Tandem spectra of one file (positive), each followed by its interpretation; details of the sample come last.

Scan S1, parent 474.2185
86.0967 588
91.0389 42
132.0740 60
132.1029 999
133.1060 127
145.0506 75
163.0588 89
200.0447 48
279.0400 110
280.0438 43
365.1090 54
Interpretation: Fragments with one fitting formula: 132.1029 C6H14NO2+, 86.0967 C5H12N+. Elutes at 0.4 min.

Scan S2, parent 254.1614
98.0602 81 C5H8NO+
125.0711 236 C6H9N2O+
167.1181 270 C9H15N2O+ loss of C2H5N3O
195.1129 999 C10H15N2O2+ loss of CH5N3
196.1161 70
254.1616 72 precursor
Interpretation: [M+H]+ of C11H19N5O2; a weak lead is Verpacamide A, NC(N)=NCCCC1NC(=O)C2CCCN2C1=O or something close to it. Class: Carboxylic acids and derivatives. Elutes at 0.4 min.
Ranked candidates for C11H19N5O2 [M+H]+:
  Verpacamide A, NC(N)=NCCCC1NC(=O)C2CCCN2C1=O 68%
  none of these 32%

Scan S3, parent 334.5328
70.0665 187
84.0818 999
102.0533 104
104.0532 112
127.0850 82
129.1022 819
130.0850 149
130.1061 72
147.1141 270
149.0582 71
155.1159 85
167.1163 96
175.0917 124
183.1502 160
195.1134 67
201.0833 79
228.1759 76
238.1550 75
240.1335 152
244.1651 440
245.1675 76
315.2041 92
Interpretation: Fragments with one fitting formula: 84.0818 C5H10N+. Elutes at 0.4 min.

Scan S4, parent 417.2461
70.0664 109
112.0871 294 C5H10N3+
132.1018 67 C6H14NO2+
140.0819 82 C6H10N3O+
157.1086 95 C6H13N4O+
175.1193 75 C6H15N4O2+
197.1276 74 C8H15N5O+•
199.1073 121 C9H15N2O3+
226.1189 71 C10H16N3O3+
227.1019 48
241.1291 546 C10H17N4O3+
242.1306 57
243.1345 158
258.1564 57 C10H20N5O3+
269.1245 59 C11H17N4O4+
286.1500 79
287.1354 298 C11H19N4O5+
304.1622 736 C11H22N5O5+
305.1649 76
400.2202 283 C17H30N5O6+ loss of NH3
401.2196 66
417.2459 999 precursor
Interpretation: [M+H]+ of C17H32N6O6; a weak lead is Arg-Glu-Ile, CCC(C)C(NC(=O)C(CCC(=O)O)NC(=O)C(N)CCCN=C(N)N)C(=O)O or something close to it. Class: Polypeptides. Elutes at 0.5 min.
Ranked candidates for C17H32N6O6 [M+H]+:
  Arg-Glu-Ile, CCC(C)C(NC(=O)C(CCC(=O)O)NC(=O)C(N)CCCN=C(N)N)C(=O)O 16%
  Arg-Glu-Leu, CC(C)CC(NC(=O)C(CCC(=O)O)NC(=O)C(N)CCCN=C(N)N)C(=O)O 10%
  none of these 74%

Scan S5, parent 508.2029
103.0536 61 C8H7+
120.0810 999 C8H10N+
121.0824 65
126.0550 75 C6H8NO2+
138.0522 55
166.0852 802
167.0881 119
182.1162 54
198.0866 69
200.0979 59
212.1306 60
216.0963 59
216.1234 176 C10H18NO4+
230.1385 78 C11H20NO4+
234.1344 75 C10H20NO5+
279.0407 53
287.1102 79
365.1078 79 C14H21O11+
426.1884 79
Interpretation: Best ion formula, uncertain: C21H34NO13+. Another ion of the same compound would help confirm this. Elutes at 0.5 min.

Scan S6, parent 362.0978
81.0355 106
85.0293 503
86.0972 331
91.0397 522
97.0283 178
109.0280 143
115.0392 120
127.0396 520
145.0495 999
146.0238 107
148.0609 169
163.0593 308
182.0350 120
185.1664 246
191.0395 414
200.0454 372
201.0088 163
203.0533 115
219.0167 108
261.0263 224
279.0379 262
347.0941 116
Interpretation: Formula candidates: C16H16N3O7+ (score 0.14, explains 82%). Precursor loses C6H10O5 to 200.0454, C6H12O6 to 182.0350. Fragments with one fitting formula: 127.0396 C6H7O3+, 115.0392 C5H7O3+, 91.0397 C3H7O3+, 86.0972 C5H12N+, 85.0293 C4H5O2+. Elutes at 0.6 min.

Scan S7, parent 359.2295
86.0970 999 C5H12N+
91.0406 42
127.0389 42 C6H7O3+
133.0604 520 C4H9N2O3+
145.0480 61
199.1809 380 C11H23N2O+
227.1766 55 C12H23N2O2+
229.1182 148 C10H17N2O4+
246.1452 168 C10H20N3O4+
Interpretation: [M+H]+ of C16H30N4O5; a weak lead is Ile-Leu-Asn, CCC(C)C(N)C(=O)NC(CC(C)C)C(=O)NC(CC(N)=O)C(=O)O or something close to it. Class: Polypeptides. Elutes at 0.8 min.
Ranked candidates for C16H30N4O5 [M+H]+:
  Ile-Leu-Asn, CCC(C)C(N)C(=O)NC(CC(C)C)C(=O)NC(CC(N)=O)C(=O)O 11%
  Leu-Leu-Asn, CC(C)CC(N)C(=O)NC(CC(C)C)C(=O)NC(CC(N)=O)C(=O)O 6%
  Leu-Ile-Asn, CCC(C)C(NC(=O)C(N)CC(C)C)C(=O)NC(CC(N)=O)C(=O)O 5%
  Ile-Ile-Asn, CCC(C)C(N)C(=O)NC(C(=O)NC(CC(N)=O)C(=O)O)C(C)CC 5%
  none of these 73%

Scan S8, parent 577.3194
145.0982 408 C6H13N2O2+
171.0764 908 C7H11N2O3+
173.0927 695 C7H13N2O3+
173.1286 700 C8H17N2O2+
183.1135 697 C9H15N2O2+
189.0876 478 C7H13N2O4+
189.1248 686 C8H17N2O3+
201.1235 999 C9H17N2O3+
242.1143 785 C10H16N3O4+
252.1333 432
254.1132 331 C11H16N3O4+
270.1458 674 C12H20N3O4+
272.1257 502 C11H18N3O5+
290.1713 331 C12H24N3O5+
341.1826 347
343.1609 542
353.1838 366 C16H25N4O5+
361.1726 408 C14H25N4O7+
371.1923 787
377.2018 322 C10H29N6O9+
442.2298 458 C19H32N5O7+
460.2397 439 C19H34N5O8+
Interpretation: Likely CC(NC(=O)C(NC(=O)C(CO)NC(=O)C(NC(=O)C(N)C(C)C)C(C)O)C(C)O)C(=O)NC(C(=O)O)C(C)C or a close isomer (C24H44N6O10, [M+H]+). Class: Carboxylic acids and derivatives. Elutes at 1.0 min.
Ranked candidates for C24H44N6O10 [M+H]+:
  CC(NC(=O)C(NC(=O)C(CO)NC(=O)C(NC(=O)C(N)C(C)C)C(C)O)C(C)O)C(=O)NC(C(=O)O)C(C)C 71%
  none of these 29%

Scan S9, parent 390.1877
84.0452 800 C4H6NO+
86.0973 338 C5H12N+
102.0553 999 C4H8NO2+
103.0584 60
122.0607 87 C7H8NO+
129.0661 309 C5H9N2O2+
132.1021 729 C6H14NO2+
133.1067 58
150.0550 67 C8H8NO2+
167.0822 729 C8H11N2O2+
168.0658 237 C8H10NO3+
186.0764 162 C8H12NO4+
195.0767 539 C9H11N2O3+
197.1284 536 C10H17N2O2+
198.1326 69
213.0876 439 C9H13N2O4+
214.0885 56
231.0977 905 C9H15N2O5+
232.0999 70
241.0826 193 C10H13N2O5+
243.1339 676 C11H19N2O4+
259.0930 100 C10H15N2O6+
Interpretation: [M+H]+ of C16H27N3O8; a weak lead is Glu-Glu-Ile, CCC(C)C(NC(=O)C(CCC(=O)O)NC(=O)C(N)CCC(=O)O)C(=O)O or something close to it. Elutes at 1.1 min.
Ranked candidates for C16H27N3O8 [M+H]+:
  Glu-Glu-Leu, CC(C)CC(NC(=O)C(CCC(=O)O)NC(=O)C(N)CCC(=O)O)C(=O)O 30%
  Glu-Glu-Ile, CCC(C)C(NC(=O)C(CCC(=O)O)NC(=O)C(N)CCC(=O)O)C(=O)O 8%
  none of these 62%

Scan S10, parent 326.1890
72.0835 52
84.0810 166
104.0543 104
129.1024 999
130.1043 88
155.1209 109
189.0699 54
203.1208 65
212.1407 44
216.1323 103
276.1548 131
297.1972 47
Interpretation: Formula candidates: C16H28N3O2S+ (score 0.12, explains 57%). Fragments with one fitting formula: 84.0810 C5H10N+. Elutes at 2.7 min.

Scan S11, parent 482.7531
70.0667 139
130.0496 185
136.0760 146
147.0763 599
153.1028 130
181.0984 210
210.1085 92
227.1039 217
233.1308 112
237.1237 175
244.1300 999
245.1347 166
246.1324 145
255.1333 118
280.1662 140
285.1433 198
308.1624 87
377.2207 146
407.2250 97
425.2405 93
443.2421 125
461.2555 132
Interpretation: Fragments with one fitting formula: 153.1028 C8H13N2O+, 147.0763 C5H11N2O3+, 130.0496 C5H8NO3+. Elutes at 2.8 min.

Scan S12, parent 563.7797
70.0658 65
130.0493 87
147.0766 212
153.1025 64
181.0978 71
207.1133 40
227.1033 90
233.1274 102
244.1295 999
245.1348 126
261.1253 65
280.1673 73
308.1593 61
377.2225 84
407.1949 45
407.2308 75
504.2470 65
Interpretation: Fragments with one fitting formula: 147.0766 C5H11N2O3+, 70.0658 C4H8N+. Elutes at 2.8 min.

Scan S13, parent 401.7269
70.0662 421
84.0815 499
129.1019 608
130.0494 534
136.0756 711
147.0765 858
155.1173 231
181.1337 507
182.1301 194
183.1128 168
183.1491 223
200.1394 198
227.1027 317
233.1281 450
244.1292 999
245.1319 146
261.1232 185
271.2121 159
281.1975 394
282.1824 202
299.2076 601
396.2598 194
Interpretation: Fragments with one fitting formula: 147.0765 C5H11N2O3+, 130.0494 C5H8NO3+, 84.0815 C5H10N+, 70.0662 C4H8N+. Elutes at 2.8 min.

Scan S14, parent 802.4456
147.0770 47 C5H11N2O3+
183.1499 36 C10H19N2O+
233.1283 37 C13H17N2O2+
244.1293 795 C10H18N3O4+
245.1327 102
261.1234 77 C14H17N2O3+
281.1964 36
299.2077 111 C14H27N4O3+
396.2593 43
407.1918 68
504.2456 380 C24H34N5O7+
505.2484 102
531.3287 43
559.3234 211
560.3258 69
603.3142 44
802.4457 999 precursor
Interpretation: [M+H]+ of C38H59N9O10; a weak lead is CC(NC(=O)C(N)CCCCN)C(=O)NC(C(=O)N1CCCC1C(=O)NC(Cc1ccc(O)cc1)C(=O)N1CCCC1C(=O)NC(CCC(N)=O)C(=O)O)C(C)C or something close to it. Class: Carboxylic acids and derivatives. Elutes at 2.8 min.
Ranked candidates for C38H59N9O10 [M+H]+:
  CC(NC(=O)C(N)CCCCN)C(=O)NC(C(=O)N1CCCC1C(=O)NC(Cc1ccc(O)cc1)C(=O)N1CCCC1C(=O)NC(CCC(N)=O)C(=O)O)C(C)C 52%
  CC(N)C(=O)NC(CCCCN)C(=O)NC(C(=O)N1CCCC1C(=O)NC(Cc1ccc(O)cc1)C(=O)N1CCCC1C(=O)NC(CCC(N)=O)C(=O)O)C(C)C (in silico) 4%
  none of these 44%

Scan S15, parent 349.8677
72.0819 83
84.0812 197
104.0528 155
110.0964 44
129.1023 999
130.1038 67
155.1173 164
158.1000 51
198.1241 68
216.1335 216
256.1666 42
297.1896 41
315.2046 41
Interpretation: Fragments with one fitting formula: 84.0812 C5H10N+, 72.0819 C4H10N+. Elutes at 2.9 min.

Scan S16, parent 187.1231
107.0266 49
117.0541 46
128.0619 109 C10H8+•
129.0721 64
130.0657 138 C9H8N+ loss of C3H7N
143.0736 909 C10H9N+•
144.0786 251
152.0580 46
154.0650 230
155.0732 265 C11H9N+•
158.0966 999 C11H12N+ loss of CH3N
159.0987 65
168.0805 168
170.0956 389
171.1022 57
Interpretation: Tentatively Tetrahydroharman, CC1NCCc2c1[nH]c1ccccc21 (C12H14N2, [M+H]+). Elutes at 2.9 min.
Ranked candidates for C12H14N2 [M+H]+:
  Tetrahydroharman, CC1NCCc2c1[nH]c1ccccc21 63%
  1-methyl-2,3,4,5-tetrahydro-1H-pyrido[4,3-b]indole, CC1NCCc2[nH]c3ccccc3c21 6%
  none of these 31%

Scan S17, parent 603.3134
126.0522 43
129.1025 47 C6H13N2O+
136.0756 70 C8H10NO+
147.0747 175
169.1364 65
197.1293 224 C10H17N2O2+
233.1293 45 C13H17N2O2+
244.1294 999 C10H18N3O4+
245.1307 152
261.1228 81
360.1928 84 C19H26N3O4+
407.1927 82 C19H27N4O6+
408.1998 65
504.2458 107 C24H34N5O7+ loss of C5H9NO
603.3156 286 precursor
Interpretation: Likely CC(C)C(N)C(=O)N1CCCC1C(=O)NC(Cc1ccc(O)cc1)C(=O)N1CCCC1C(=O)NC(CCC(N)=O)C(=O)O or a close isomer (C29H42N6O8, [M+H]+). Elutes at 3.0 min.
Ranked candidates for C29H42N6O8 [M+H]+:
  CC(C)C(N)C(=O)N1CCCC1C(=O)NC(Cc1ccc(O)cc1)C(=O)N1CCCC1C(=O)NC(CCC(N)=O)C(=O)O 77%
  none of these 23%

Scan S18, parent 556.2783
120.0810 670 C8H10N+
129.1006 181
136.0753 378 C8H10NO+
137.0777 129
199.1099 126 C12H13N3+•
203.1017 201
217.1169 680
218.1242 122 C7H16N5O3+
281.0786 124 C12H13N2O6+
283.1419 403 C12H19N4O4+
321.1812 115 C17H25N2O4+
353.0928 166
355.2010 140
394.1551 115 C25H20N3O2+
397.1221 120
401.2096 231 C22H29N2O5+
425.1158 301
443.1259 999
444.1332 113
459.2500 133 C25H35N2O6+ loss of C3H3N3O
466.1813 315
538.2045 144
Interpretation: Best ion formula, uncertain: C28H38N5O7+. Elutes at 3.1 min.
Ranked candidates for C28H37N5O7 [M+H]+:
  Leu-enkephalin, CC(C)CC(NC(=O)C(Cc1ccccc1)NC(=O)CNC(=O)CNC(=O)C(N)Cc1ccc(O)cc1)C(=O)O 7%
  CC(NC(=O)C(Cc1ccccc1)NC(=O)CNC(=O)C(NC(=O)C(N)Cc1ccc(O)cc1)C(C)C)C(=O)O 4%
  none of these 89%

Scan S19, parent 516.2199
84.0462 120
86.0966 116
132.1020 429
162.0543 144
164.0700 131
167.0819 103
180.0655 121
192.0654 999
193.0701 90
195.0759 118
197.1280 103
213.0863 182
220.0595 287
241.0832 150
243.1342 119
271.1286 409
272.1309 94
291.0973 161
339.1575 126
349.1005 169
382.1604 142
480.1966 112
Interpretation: Fragments with one fitting formula: 86.0966 C5H12N+. Elutes at 3.1 min.

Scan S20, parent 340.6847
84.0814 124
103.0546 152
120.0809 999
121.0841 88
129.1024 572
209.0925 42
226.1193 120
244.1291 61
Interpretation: Fragments with one fitting formula: 120.0809 C8H10N+, 103.0546 C8H7+, 84.0814 C5H10N+. Elutes at 3.1 min.

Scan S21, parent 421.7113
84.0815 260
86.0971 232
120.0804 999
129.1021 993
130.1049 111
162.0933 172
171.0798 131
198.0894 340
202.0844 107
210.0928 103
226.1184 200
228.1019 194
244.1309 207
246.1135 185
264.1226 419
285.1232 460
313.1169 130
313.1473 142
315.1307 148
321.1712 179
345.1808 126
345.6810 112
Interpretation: Fragments with one fitting formula: 120.0804 C8H10N+, 86.0971 C5H12N+, 84.0815 C5H10N+. Elutes at 3.1 min.

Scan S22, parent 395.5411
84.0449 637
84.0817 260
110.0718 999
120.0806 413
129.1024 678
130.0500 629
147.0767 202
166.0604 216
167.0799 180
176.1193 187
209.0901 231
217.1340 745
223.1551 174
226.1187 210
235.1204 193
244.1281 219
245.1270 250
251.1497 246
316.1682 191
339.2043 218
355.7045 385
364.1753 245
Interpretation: Fragments with one fitting formula: 147.0767 C5H11N2O3+, 130.0500 C5H8NO3+, 120.0806 C8H10N+, 84.0817 C5H10N+, 84.0449 C4H6NO+. Elutes at 3.1 min.

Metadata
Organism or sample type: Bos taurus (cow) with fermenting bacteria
Acquired on: maXis
Method: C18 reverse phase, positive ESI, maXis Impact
Extract: ethanol-water (19:1)
Brand: Kroger
Material: yogurt
Title: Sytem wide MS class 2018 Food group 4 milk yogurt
Keywords: yogurt, milk, food, GFOP
Repository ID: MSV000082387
